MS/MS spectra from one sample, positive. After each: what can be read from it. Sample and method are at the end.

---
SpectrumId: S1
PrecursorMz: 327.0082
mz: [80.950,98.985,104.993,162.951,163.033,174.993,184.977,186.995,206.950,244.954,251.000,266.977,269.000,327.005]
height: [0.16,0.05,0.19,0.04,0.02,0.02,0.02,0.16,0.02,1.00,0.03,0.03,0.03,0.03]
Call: Best ion formula, uncertain: C9H19Cl3O4P+. A better scan would help confirm this. tR 22 s.

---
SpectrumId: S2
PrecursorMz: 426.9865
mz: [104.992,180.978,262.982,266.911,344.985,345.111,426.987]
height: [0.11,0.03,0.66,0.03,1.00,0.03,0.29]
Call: Reads as inorganic or metal-containing ion. (p = 0.80). tR 23 s.

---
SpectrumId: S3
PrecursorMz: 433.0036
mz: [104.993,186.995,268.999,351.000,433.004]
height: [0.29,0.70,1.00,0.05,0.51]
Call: Reads as salt cluster ion (C10H15O10Na6+). (p = 0.83). tR 23 s.

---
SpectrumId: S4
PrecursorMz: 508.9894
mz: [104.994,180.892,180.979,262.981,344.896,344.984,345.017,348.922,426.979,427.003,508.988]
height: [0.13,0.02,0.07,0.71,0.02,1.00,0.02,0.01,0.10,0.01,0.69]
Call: Reads as inorganic or metal-containing ion. (p = 0.80). tR 24 s.

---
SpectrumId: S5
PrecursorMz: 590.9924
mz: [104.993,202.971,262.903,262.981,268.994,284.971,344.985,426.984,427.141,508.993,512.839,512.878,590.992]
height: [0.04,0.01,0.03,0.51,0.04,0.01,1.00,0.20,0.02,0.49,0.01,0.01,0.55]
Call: Reads as inorganic or metal-containing ion. (p = 0.80). tR 24 s.

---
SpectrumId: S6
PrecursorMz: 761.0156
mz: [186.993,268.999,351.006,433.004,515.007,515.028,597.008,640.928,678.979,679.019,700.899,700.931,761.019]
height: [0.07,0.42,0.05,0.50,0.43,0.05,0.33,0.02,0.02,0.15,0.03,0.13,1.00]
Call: Reads as salt cluster ion (C18H27O18Na10+). (p = 0.86). tR 25 s.

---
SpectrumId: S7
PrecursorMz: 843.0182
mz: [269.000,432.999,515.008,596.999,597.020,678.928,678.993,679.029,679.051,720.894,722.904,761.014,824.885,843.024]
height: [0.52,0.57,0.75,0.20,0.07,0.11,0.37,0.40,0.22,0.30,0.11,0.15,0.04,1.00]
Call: Reads as salt cluster ion (C20H30O20Na11+). A better scan would help confirm this. (p = 0.80). tR 25 s.

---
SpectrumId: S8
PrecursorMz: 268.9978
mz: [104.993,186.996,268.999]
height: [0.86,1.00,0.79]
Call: Reads as salt cluster ion (C6H9O6Na4+). (p = 0.97). tR 27 s.

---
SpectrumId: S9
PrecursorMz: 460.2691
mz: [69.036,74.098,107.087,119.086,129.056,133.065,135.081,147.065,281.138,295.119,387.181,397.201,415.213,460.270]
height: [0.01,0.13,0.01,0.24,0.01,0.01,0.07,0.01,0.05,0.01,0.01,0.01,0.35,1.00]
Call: Best ion formula, uncertain: C26H38NO6+. (p = 0.59). tR 32 s.
Peak assignments: 74.098: C4H12N+; 107.087: C8H11+; 119.086: C9H11+; 135.081: C9H11O+; 281.138: C15H21O5+ loss of C11H17NO; 415.213: C24H31O6+ loss of C2H7N; 460.270: C26H38NO6+ precursor

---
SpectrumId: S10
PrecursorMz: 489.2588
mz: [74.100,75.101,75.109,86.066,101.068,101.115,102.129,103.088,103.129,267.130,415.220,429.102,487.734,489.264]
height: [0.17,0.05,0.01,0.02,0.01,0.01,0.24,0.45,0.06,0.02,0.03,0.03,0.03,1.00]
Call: Small ions: 103.088 C4H11N2O+, 102.129 C6H16N+. No confident formula. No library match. tR 35 s.

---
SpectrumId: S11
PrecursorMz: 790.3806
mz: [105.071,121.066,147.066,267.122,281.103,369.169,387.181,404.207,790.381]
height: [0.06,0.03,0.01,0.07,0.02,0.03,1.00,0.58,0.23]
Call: Ion C44H56NO12+, likely [2M+NH4]+ of C22H26O6; structure open. This ion alone may not settle the call. (p = 0.85). tR 35 s.
Peak assignments: 105.071: C8H9+; 267.122: C14H19O5+; 387.181: C22H27O6+; 404.207: C22H30NO6+; 790.381: C44H56NO12+ precursor

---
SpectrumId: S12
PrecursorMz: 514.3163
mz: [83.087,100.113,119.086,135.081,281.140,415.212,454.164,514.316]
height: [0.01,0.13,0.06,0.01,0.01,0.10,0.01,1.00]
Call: Small ions: 100.113 C6H14N+, 83.087 C6H11+. Ranked ion formulas (unconfirmed): C30H44NO6+, score 0.29. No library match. tR 36 s.

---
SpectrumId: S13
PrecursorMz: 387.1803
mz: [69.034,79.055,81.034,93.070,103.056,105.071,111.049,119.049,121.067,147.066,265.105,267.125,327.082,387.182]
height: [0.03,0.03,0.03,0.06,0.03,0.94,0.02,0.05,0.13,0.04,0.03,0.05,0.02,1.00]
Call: Ion C22H27O6+, likely [M+H]+ of C22H26O6; structure open. (p = 0.90). tR 38 s.
Peak assignments: 93.070: C7H9+; 105.071: C8H9+; 119.049: C8H7O+; 147.066: C6H11O4+; 267.125: C14H19O5+ loss of C8H8O; 387.182: C22H27O6+ precursor
Candidates for C22H26O6 [M+H]+, with the chance of each: Cc1ccc(C2OC3COC(c4ccc(C)cc4)OC3C(C(O)CO)O2)cc1, p=51%; Cc1ccc(C2OCC(C3OC(c4ccc(C)cc4)OC3C(O)CO)O2)cc1, p=5%; Cc1ccc(C2OCC(C(O)C(O)C3COC(c4ccc(C)cc4)O3)O2)cc1, p=4%; not listed, p=40%

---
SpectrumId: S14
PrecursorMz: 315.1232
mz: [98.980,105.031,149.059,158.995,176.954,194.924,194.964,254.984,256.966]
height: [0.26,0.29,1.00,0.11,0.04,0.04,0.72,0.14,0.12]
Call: Likely Diethylene glycol dibenzoate, O=C(OCCOCCOC(=O)c1ccccc1)c1ccccc1 (C18H18O5, [M+H]+). Much of the strong signal is not assigned to this ion. tR 41 s.

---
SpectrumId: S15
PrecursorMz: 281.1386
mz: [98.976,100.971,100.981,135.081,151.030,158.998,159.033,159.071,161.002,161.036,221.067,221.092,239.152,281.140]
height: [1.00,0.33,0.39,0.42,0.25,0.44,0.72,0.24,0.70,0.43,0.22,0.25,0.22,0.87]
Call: Composition C15H21O5+; not identified further. A better scan would help confirm this. Much of the strong signal is not assigned to this ion. tR 44 s.

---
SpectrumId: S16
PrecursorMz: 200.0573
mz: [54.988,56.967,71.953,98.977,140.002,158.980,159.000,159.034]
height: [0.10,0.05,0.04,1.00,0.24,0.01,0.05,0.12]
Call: Reads as calcium adduct ion (CaC5H15NO3Na+). (p = 0.61). tR 49 s.

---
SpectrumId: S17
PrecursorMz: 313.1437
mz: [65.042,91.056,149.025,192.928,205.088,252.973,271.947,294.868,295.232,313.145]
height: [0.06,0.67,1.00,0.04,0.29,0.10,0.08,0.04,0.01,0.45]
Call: [M+H]+ of C19H20O4; probably Benzyl butyl phthalate, CCCCOC(=O)c1ccccc1C(=O)OCc1ccccc1 or a near isomer. (p = 0.80). tR 50 s.
Peak assignments: 91.056: C7H7+; 149.025: C8H5O3+ loss of C11H16O; 205.088: C12H13O3+ loss of C7H8O; 313.145: C19H21O4+ precursor
Candidates for C19H20O4 [M+H]+, with the chance of each: Benzyl butyl phthalate, CCCCOC(=O)c1ccccc1C(=O)OCc1ccccc1, p=44%; not listed, p=56%

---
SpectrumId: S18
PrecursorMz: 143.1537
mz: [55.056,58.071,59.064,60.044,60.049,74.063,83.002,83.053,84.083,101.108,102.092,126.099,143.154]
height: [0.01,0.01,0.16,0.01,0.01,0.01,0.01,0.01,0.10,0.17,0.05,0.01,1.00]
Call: Best ion formula, uncertain: C8H19N2+. This ion alone may not settle the call. tR 51 s.

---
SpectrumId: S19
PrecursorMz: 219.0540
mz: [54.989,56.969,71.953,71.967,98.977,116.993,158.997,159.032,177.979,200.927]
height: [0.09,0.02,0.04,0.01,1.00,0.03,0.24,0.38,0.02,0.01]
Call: Reads as metal adduct ion. (p = 0.60). tR 52 s.

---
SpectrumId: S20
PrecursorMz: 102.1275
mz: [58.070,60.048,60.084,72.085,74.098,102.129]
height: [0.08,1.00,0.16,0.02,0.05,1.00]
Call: Best ion formula, uncertain: C6H16N+. tR 53 s.

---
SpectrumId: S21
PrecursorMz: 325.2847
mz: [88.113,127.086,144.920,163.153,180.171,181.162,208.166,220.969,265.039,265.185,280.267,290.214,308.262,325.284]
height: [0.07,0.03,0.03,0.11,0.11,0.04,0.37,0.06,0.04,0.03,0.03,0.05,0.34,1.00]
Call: Best ion formula, uncertain: C19H37N2O2+. A better scan would help confirm this. tR 57 s.

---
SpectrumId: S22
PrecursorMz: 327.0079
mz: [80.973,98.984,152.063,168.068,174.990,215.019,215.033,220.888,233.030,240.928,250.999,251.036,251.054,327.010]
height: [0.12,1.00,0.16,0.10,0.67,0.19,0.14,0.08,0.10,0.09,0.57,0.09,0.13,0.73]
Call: No confident formula. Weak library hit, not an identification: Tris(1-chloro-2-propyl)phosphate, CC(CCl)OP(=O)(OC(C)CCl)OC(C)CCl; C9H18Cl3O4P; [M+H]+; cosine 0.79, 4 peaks. tR 57 s.

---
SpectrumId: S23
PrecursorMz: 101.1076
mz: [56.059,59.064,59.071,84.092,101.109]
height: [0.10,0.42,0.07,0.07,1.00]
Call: Best ion formula, uncertain: C5H13N2+. tR 58 s.

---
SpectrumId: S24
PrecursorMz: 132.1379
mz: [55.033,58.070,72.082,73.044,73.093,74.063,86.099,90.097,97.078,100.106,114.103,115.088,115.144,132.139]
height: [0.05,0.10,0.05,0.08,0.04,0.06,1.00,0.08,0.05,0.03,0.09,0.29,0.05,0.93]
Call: Best ion formula, uncertain: C7H18NO+. This spectrum alone may not be enough to confirm it. Much of the strong signal is not assigned to this ion. tR 59 s.

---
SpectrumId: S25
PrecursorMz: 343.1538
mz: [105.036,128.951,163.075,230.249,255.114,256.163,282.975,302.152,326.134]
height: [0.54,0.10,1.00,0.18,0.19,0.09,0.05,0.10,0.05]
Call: [M+H]+ of C20H22O5; probably Di(propylene glycol) dibenzoate, CC(COCC(C)OC(=O)c1ccccc1)OC(=O)c1ccccc1 or a near isomer. (p = 0.72). tR 60 s.
Peak assignments: 163.075: C10H11O2+ loss of C10H12O3
Candidates for C20H22O5 [M+H]+, with the chance of each: Di(propylene glycol) dibenzoate, CC(COCC(C)OC(=O)c1ccccc1)OC(=O)c1ccccc1, p=44%; 2-(2-benzoyloxypropoxy)propyl benzoate, CC(COC(=O)c1ccccc1)OCC(C)OC(=O)c1ccccc1, p=15%; 3-(3-benzoyloxypropoxy)propyl benzoate, O=C(OCCCOCCCOC(=O)c1ccccc1)c1ccccc1, p=7%; 3-(2-benzoyloxypropoxy)propyl benzoate, CC(COCCCOC(=O)c1ccccc1)OC(=O)c1ccccc1, p=4%; not listed, p=30%

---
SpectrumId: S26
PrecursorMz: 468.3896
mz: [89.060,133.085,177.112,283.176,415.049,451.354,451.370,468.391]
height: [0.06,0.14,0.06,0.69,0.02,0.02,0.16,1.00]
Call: Tentatively Hexaethylene glycol monododecyl ether, CCCCCCCCCCCCOCCOCCOCCOCCOCCOCCO or a related isomer (C24H50O7, [M+NH4]+). (p = 0.51). tR 62 s.
Peak assignments: 283.176: C12H27O7+ loss of C12H27N; 468.391: C24H54NO7+ precursor
Candidates for C24H50O7 [M+NH4]+, with the chance of each: Hexaethylene glycol monododecyl ether, CCCCCCCCCCCCOCCOCCOCCOCCOCCOCCO, p=27%; CCCCCCCCCCC(C)OCCOCCOCCOCCOCCOCCO (in silico), p=4%; CCCCCCCC(CCCC)OCCOCCOCCOCCOCCOCCO, p=3%; not listed, p=66%

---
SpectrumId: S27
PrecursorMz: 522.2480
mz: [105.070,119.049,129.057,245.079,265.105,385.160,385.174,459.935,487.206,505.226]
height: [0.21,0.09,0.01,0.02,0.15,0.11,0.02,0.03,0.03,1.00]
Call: Losses from the precursor: NH3 to 505.226. Ranked ion formulas (unconfirmed): C28H37NNaO7+, score 0.17. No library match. tR 63 s.

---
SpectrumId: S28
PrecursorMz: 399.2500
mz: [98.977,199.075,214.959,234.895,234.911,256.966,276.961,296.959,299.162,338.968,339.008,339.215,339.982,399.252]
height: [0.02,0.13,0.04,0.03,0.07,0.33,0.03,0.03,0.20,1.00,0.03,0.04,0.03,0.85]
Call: Best ion formula, uncertain: C18H40O7P+. tR 66 s.

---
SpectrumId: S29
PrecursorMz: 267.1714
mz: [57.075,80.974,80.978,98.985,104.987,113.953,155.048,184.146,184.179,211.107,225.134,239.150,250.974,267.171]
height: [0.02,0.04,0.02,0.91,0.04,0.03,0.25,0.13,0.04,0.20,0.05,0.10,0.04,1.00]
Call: Likely Tributyl phosphate, CCCCOP(=O)(OCCCC)OCCCC (C12H27O4P, [M+H]+). Class: Organic phosphoric acids and derivatives. A better scan would help confirm this. (p = 0.85). tR 69 s.
Peak assignments: 80.974: H2O3P+ loss of C12H26O; 98.985: H4O4P+ loss of C12H24; 155.048: C4H12O4P+ loss of C8H16; 267.171: C12H28O4P+ precursor
Candidates for C12H27O4P [M+H]+, with the chance of each: Tributyl phosphate, CCCCOP(=O)(OCCCC)OCCCC, p=85%; not listed, p=15%

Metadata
Sample: method: positive mode; material: lipid standards; run type: standard
Dataset: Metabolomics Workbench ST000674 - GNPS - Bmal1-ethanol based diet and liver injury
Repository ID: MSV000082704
